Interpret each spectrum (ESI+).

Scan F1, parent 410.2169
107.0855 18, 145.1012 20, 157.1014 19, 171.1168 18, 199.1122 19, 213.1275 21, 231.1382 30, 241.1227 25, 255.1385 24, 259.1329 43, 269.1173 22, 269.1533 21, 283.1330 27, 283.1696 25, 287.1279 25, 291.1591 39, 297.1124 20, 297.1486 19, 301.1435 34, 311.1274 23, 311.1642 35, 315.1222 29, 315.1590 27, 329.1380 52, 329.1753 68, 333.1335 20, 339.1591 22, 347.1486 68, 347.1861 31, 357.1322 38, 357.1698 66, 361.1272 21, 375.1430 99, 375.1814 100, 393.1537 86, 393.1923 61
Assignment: Fragments with one fitting formula: 171.1168 C13H15+, 157.1014 C12H13+, 107.0855 C8H11+. RT = 375 s

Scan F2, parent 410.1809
119.0855 19 = C9H11+, 157.1013 18 = C12H13+, 213.1279 21 = C15H17O+, 217.1225 19 = C14H17O2+, 229.1226 20 = C15H17O2+, 231.1379 30 = C15H19O2+, 241.1224 27 = C16H17O2+, 255.1386 23 = C17H19O2+, 259.1331 47 = C16H19O3+, 269.1181 20 = C17H17O3+, 269.1542 26 = C18H21O2+, 283.1340 24 = C18H19O3+, 283.1702 23 = C19H23O2+, 285.1494 18 = C18H21O3+, 287.1286 22 = C17H19O4+, 291.1588 40 = C17H23O4+, 297.1495 24 = C19H21O3+, 301.1443 34 = C18H21O4+, 311.1282 20 = C19H19O4+, 311.1650 34, 315.1237 28 = C18H19O5+, 315.1599 23 = C19H23O4+, 329.1388 45 = C19H21O5+, 329.1759 59, 333.1339 19 = C18H21O6+, 333.1709 20 = C19H25O5+, 339.1600 21, 347.1495 54 = C19H23O6+, 347.1868 32, 357.1332 36 = C20H21O6+, 357.1711 57, 361.1290 22 = C19H21O7+, 375.1438 97 = C20H23O7+, 375.1824 100, 393.1548 78 = C20H25O8+, 393.1933 57
Assignment: Likely formula C20H24O8 ([M+NH4]+, ion C20H28NO8+). RT = 375 s

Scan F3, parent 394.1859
95.0493 8 = C6H7O+, 107.0857 8 = C8H11+, 109.0648 9 = C7H9O+, 171.1169 10 = C13H15+, 173.0961 11 = C12H13O+, 211.1122 8 = C15H15O+, 225.1282 10 = C16H17O+, 227.1075 8 = C15H15O2+, 229.1224 9 = C15H17O2+, 243.1383 11 = C16H19O2+, 253.1230 14 = C17H17O2+, 257.1175 9 = C16H17O3+, 267.1383 11 = C18H19O2+, 269.1537 13 = C18H21O2+, 271.1329 15 = C17H19O3+, 281.1180 8 = C18H17O3+, 285.1484 19 = C18H21O3+, 295.1325 12 = C19H19O3+, 295.1692 11, 299.1277 17 = C18H19O4+, 299.1640 10 = C19H23O3+, 313.1428 34 = C19H21O4+, 313.1803 18, 315.1594 13 = C19H23O4+, 317.1385 17 = C18H21O5+, 331.1540 56 = C19H23O5+, 331.1910 14, 341.1382 34 = C20H21O5+, 341.1757 21, 345.1334 9 = C19H21O6+, 359.1486 79 = C20H23O6+, 359.1869 39, 376.1765 10 = C20H26NO6+, 377.1584 100, 377.1981 23, 394.1860 25 = C20H28NO7+ precursor
Assignment: Likely formula C20H24O7 ([M+NH4]+, ion C20H28NO7+). RT = 377 s

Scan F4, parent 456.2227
89.0600 24 = C4H9O2+, 95.0857 23 = C7H11+, 103.0391 36 = C4H7O3+, 107.0856 29 = C8H11+, 109.0649 28 = C7H9O+, 135.0803 24 = C9H11O+, 161.0960 24 = C11H13O+, 169.1224 72 = C10H17O2+, 173.0961 25 = C12H13O+, 241.1230 24 = C16H17O2+, 287.1281 25, 297.1499 33, 301.1437 26, 315.1594 30 = C19H23O4+, 325.1432 26 = C20H21O4+, 329.1383 28 = C19H21O5+, 329.1751 32 = C20H25O4+, 333.1332 23, 343.1546 42 = C20H23O5+, 347.1487 24 = C19H23O6+, 357.1695 42 = C21H25O5+, 361.1275 24, 361.1649 36 = C20H25O6+, 371.1493 27 = C21H23O6+, 375.1420 33, 375.1805 67 = C21H27O6+, 379.1790 29, 385.1617 37, 389.1627 38, 393.1458 29, 393.1972 37, 403.1744 92 = C22H27O7+, 407.1774 34, 421.1444 28, 421.1894 100, 439.2029 50
Assignment: Likely formula C22H30O9 ([M+NH4]+, ion C22H34NO9+). RT = 377 s

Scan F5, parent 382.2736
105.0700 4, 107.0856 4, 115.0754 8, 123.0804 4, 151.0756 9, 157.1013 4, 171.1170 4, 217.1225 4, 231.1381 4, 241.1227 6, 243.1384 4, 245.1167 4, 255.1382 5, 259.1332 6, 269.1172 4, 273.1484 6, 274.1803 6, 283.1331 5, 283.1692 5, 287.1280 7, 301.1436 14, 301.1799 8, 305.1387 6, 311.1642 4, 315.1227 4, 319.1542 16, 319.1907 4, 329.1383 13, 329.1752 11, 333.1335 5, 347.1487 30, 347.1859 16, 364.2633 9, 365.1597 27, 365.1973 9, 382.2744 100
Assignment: Losses from the precursor: H2O to 364.2633. Fragments with one fitting formula: 171.1170 C13H15+, 157.1013 C12H13+, 151.0756 C9H11O2+, 123.0804 C8H11O+, 115.0754 C6H11O2+, 107.0856 C8H11+, 105.0700 C8H9+. RT = 378 s

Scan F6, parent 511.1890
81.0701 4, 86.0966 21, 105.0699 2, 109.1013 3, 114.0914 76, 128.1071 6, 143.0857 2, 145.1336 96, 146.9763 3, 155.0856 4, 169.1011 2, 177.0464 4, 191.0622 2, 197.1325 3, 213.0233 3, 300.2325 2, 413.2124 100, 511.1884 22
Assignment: Losses from the precursor: H3PO4 to 413.2124. Fragments with one fitting formula: 145.1336 C7H17N2O+, 128.1071 C7H14NO+, 114.0914 C6H12NO+, 86.0966 C5H12N+. Possible markers: 86.0966 (leucine or isoleucine immonium). RT = 380 s

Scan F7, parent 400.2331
125.0598 15 = C7H9O2+, 133.1014 6, 155.1067 6 = C9H15O2+, 157.1012 10 = C12H13+, 163.1118 21 = C11H15O+, 173.1326 9 = C13H17+, 175.1118 5 = C12H15O+, 181.1223 100 = C11H17O2+, 203.1066 8 = C13H15O2+, 245.1173 7, 259.1329 8, 265.1608 5, 269.1524 7, 273.1471 6, 283.1688 15 = C19H23O2+, 287.1262 8, 287.1624 6, 291.1211 5, 291.1574 6, 301.1416 9, 301.1781 10, 302.2844 38, 305.1363 10, 311.1638 11 = C20H23O3+, 319.1517 13, 323.1470 6, 329.1358 6, 329.1726 15, 333.1308 8, 337.1621 11, 347.1457 14, 347.1833 16, 351.1442 10, 365.1560 25, 365.1953 8 = C20H29O6+, 383.1702 12
Assignment: Likely formula C20H30O7 ([M+NH4]+, ion C20H34NO7+). This scan alone may not settle the call. RT = 381 s

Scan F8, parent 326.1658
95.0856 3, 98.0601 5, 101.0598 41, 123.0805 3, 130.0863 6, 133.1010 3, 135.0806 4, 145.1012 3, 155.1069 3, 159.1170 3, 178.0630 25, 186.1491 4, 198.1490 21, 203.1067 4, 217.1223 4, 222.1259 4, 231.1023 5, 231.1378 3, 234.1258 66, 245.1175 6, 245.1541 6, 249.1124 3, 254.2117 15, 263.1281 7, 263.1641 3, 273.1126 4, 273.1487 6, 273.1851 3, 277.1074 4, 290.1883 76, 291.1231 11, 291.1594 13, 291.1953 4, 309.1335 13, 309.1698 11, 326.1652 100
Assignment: Losses from the precursor: HCl to 290.1883. Fragments with one fitting formula: 101.0598 C5H9O2+, 98.0601 C5H8NO+. RT = 384 s

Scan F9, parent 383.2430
81.0701 69 = C6H9+, 93.0699 65 = C7H9+, 95.0493 46 = C6H7O+, 95.0856 49 = C7H11+, 97.0649 45 = C6H9O+, 105.0700 64 = C8H9+, 107.0857 58 = C8H11+, 109.0649 48 = C7H9O+, 119.0855 65 = C9H11+, 123.0806 42 = C8H11O+, 131.0856 56 = C10H11+, 133.1013 69, 135.0804 50 = C9H11O+, 139.0754 49 = C8H11O2+, 143.0855 56 = C11H11+, 145.1012 47, 157.1014 72 = C12H13+, 159.1168 60 = C12H15+, 161.0961 42 = C11H13O+, 171.1169 54 = C13H15+, 179.1066 56 = C11H15O2+, 199.1116 44 = C14H15O+, 217.1222 42, 221.1346 48, 241.1228 43, 287.1281 44, 297.1845 50 = C20H25O2+, 302.1466 55, 305.1386 43, 320.1567 64, 330.1411 46, 330.1783 52, 348.1517 99, 348.1892 84, 365.1576 48, 366.1620 100
Assignment: Likely formula C21H34O6 ([M+H]+, ion C21H35O6+). RT = 384 s

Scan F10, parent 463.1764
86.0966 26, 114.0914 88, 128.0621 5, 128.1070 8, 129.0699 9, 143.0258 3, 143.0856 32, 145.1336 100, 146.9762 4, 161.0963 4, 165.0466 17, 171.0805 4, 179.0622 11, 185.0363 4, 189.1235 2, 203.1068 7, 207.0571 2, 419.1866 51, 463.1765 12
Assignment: Losses from the precursor: CO2 to 419.1866. Fragments with one fitting formula: 145.1336 C7H17N2O+, 143.0856 C11H11+, 129.0699 C10H9+, 128.1070 C7H14NO+, 114.0914 C6H12NO+, 86.0966 C5H12N+. Possible markers: 86.0966 (leucine or isoleucine immonium). RT = 392 s

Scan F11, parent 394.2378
119.0857 2, 197.1190 9, 211.1355 2, 212.1435 100 = C15H18N+, 224.1433 4 = C16H18N+, 226.0922 4, 267.1379 2, 269.1535 2, 271.1331 2, 285.1486 4, 295.1694 2, 299.1283 3, 313.1437 5, 313.1803 4, 317.1388 3, 331.1541 7, 331.1910 3, 341.1385 4, 341.1754 4, 359.1487 11, 359.1866 8, 376.2267 9 = C25H30NO2+, 377.1594 13, 377.1978 6, 394.2368 15 = C25H32NO3+ precursor
Assignment: Likely formula C25H31NO3 ([M+H]+, ion C25H32NO3+). RT = 401 s

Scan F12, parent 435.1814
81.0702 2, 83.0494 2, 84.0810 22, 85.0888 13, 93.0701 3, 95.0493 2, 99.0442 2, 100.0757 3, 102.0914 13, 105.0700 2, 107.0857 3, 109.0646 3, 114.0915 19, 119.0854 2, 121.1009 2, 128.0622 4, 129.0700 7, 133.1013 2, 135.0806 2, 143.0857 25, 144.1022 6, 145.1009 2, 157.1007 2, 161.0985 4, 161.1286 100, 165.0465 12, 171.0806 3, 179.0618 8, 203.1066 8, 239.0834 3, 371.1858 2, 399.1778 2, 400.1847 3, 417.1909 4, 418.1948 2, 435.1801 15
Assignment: Tentative formulas, best first: C19H27N6O4S+ 0.32. Fragments with one fitting formula: 161.1286 C7H17N2O2+, 144.1022 C7H14NO2+, 143.0857 C11H11+, 129.0700 C10H9+, 114.0915 C6H12NO+, 102.0914 C5H12NO+, 84.0810 C5H10N+. Possible markers: 84.0810 (lysine or pipecolate immonium). RT = 402 s

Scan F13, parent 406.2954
79.0544 3 = C6H7+, 81.0701 6 = C6H9+, 91.0544 5 = C7H7+, 93.0700 6 = C7H9+, 95.0493 3 = C6H7O+, 95.0856 6 = C7H11+, 105.0698 4 = C8H9+, 107.0856 5 = C8H11+, 109.0649 3 = C7H9O+, 119.0855 4 = C9H11+, 131.0858 4 = C10H11+, 133.1013 3, 135.0805 3 = C9H11O+, 135.1165 3 = C10H15+, 143.0856 3 = C11H11+, 145.1013 4, 157.1012 3 = C12H13+, 158.0816 8 = C7H12NO3+, 159.1170 3 = C12H15+, 180.1385 7 = C11H18NO+, 184.0975 3 = C9H14NO3+, 256.1548 14 = C13H22NO4+, 312.2695 3 = C22H34N+, 325.1437 3, 325.1803 4, 330.2785 3 = C22H36NO+, 343.1544 6, 343.1914 3, 353.1380 3, 353.1754 5, 371.1490 9, 371.1866 11, 388.2852 20 = C24H38NO3+, 389.1595 12, 389.1983 8, 406.2960 100 = C24H40NO4+ precursor
Assignment: Likely formula C24H39NO4 ([M+H]+, ion C24H40NO4+). RT = 403 s

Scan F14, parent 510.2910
79.0546 14 = C6H7+, 81.0702 21 = C6H9+, 83.0494 16 = C5H7O+, 91.0543 46 = C7H7+, 93.0701 19 = C7H9+, 95.0493 21 = C6H7O+, 95.0856 13 = C7H11+, 97.0650 18 = C6H9O+, 99.0806 11 = C6H11O+, 105.0699 16 = C8H9+, 107.0857 14 = C8H11+, 109.0648 15 = C7H9O+, 119.0857 18 = C9H11+, 121.0653 11 = C8H9O+, 121.1014 18 = C9H13+, 129.0701 17 = C10H9+, 131.0858 14 = C10H11+, 133.1014 25, 135.0805 13 = C9H11O+, 145.1008 11, 147.1170 29 = C11H15+, 157.1015 54 = C12H13+, 159.1170 23 = C12H15+, 171.1167 12 = C13H15+, 175.1120 62 = C12H15O+, 177.1273 29 = C12H17O+, 249.1471 19, 267.1595 100 = C15H23O4+, 411.2115 11, 429.1846 12, 447.2018 13, 457.1834 15, 457.2383 12, 475.1900 28, 478.2005 12, 492.2371 15
Assignment: Ion formula probably C23H44NO11+. RT = 403 s

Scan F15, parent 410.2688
81.0702 3 = C6H9+, 105.0700 6 = C8H9+, 119.0857 4 = C9H11+, 147.0808 3 = C10H11O+, 157.1013 3 = C12H13+, 158.0964 4 = C11H12N+, 159.1166 3 = C12H15+, 165.0911 3 = C10H13O2+, 200.1434 10 = C14H18N+, 212.1434 6 = C15H18N+, 214.1592 8 = C15H20N+, 215.1670 33 = C15H21N+•, 255.1380 3 = C17H19O2+, 269.1542 4 = C18H21O2+, 283.1335 3 = C18H19O3+, 283.1701 3 = C19H23O2+, 287.1288 4, 297.1495 3 = C19H21O3+, 301.1443 3, 311.1649 5 = C20H23O3+, 315.1235 4, 315.1602 6, 329.1389 5, 329.1761 9, 333.1709 4, 343.1554 3, 347.1493 6, 347.1870 6, 357.1707 10, 361.1660 3, 375.1433 9, 375.1820 18, 378.2432 26 = C25H32NO2+, 393.1540 9, 393.1927 10, 410.2707 100 = C26H36NO3+ precursor
Assignment: [M+H]+ of C26H35NO3; a weak lead is COC(=O)C=C1CCC2C3CC=C4C=C(N5CCCC5)CCC4(C)C3C(=O)CC12C or something close to it. RT = 404 s.
Ranked candidates for C26H35NO3 [M+H]+: 16% COC(=O)C=C1CCC2C3CC=C4C=C(N5CCCC5)CCC4(C)C3C(=O)CC12C; 84% not listed

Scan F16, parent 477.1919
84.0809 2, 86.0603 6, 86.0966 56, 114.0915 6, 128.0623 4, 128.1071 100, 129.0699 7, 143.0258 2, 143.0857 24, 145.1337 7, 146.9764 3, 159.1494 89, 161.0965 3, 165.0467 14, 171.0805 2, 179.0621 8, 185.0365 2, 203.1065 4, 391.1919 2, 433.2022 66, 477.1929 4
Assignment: Tentative formulas, best first: C22H35Cl2N2O5+ 0.17. Losses from the precursor: CO2 to 433.2022. Fragments with one fitting formula: 159.1494 C8H19N2O+, 145.1337 C7H17N2O+, 143.0857 C11H11+, 129.0699 C10H9+, 128.1071 C7H14NO+, 114.0915 C6H12NO+, 86.0966 C5H12N+, 86.0603 C4H8NO+. Possible markers: 86.0966 (leucine or isoleucine immonium). RT = 404 s

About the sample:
Source given for the study: Ocean Environmental Samples
Instrument: Q Exactive
Study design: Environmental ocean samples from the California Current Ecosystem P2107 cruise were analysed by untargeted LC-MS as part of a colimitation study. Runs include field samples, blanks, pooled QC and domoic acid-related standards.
Method: Q Exactive
Project: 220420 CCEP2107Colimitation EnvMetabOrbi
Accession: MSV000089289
